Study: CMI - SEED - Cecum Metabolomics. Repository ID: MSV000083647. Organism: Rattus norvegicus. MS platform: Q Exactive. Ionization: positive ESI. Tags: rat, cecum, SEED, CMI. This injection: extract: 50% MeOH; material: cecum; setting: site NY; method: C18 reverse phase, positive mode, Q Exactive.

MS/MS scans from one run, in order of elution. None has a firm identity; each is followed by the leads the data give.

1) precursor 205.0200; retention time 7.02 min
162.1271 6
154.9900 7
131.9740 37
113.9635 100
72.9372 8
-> Reads as inorganic or metal-containing ion. Estimated probability 0.80.

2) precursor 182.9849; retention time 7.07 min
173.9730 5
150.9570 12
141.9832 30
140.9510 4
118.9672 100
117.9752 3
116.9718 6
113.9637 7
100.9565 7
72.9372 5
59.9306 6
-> Reads as inorganic or metal-containing ion. Estimated probability 0.80.

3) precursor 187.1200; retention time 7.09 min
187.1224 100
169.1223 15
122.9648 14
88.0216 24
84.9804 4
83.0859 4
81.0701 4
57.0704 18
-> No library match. No confident formula. Low-mass fragments fit 83.0859 C6H11+, 81.0701 C6H9+.

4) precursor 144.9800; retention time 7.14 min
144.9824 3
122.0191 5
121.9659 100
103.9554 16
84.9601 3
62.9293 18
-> Reads as inorganic or metal-containing ion. Estimated probability 0.80.

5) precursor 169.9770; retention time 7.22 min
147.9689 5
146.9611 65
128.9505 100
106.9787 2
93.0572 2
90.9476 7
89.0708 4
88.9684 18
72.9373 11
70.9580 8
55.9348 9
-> Reads as inorganic or metal-containing ion. Estimated probability 0.80.

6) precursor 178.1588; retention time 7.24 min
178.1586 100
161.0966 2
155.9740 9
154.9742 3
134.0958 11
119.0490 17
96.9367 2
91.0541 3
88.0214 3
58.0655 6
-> Best ion formula, uncertain: C12H20N+.

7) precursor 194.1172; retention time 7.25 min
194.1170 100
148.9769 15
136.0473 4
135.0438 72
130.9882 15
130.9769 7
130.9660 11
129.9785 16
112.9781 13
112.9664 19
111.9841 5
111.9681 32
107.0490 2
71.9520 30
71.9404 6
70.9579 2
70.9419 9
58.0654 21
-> C11H16NO2+; most likely C11H16NO2 as [M]+. No structure assigned.

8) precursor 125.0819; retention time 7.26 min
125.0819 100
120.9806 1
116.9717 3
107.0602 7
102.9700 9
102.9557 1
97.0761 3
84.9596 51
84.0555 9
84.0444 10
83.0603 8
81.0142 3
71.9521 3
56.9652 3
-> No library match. No confident formula. Low-mass fragments fit 97.0761 C5H9N2+, 84.0555 C3H6N3+, 84.0444 C4H6NO+, 83.0603 C4H7N2+.
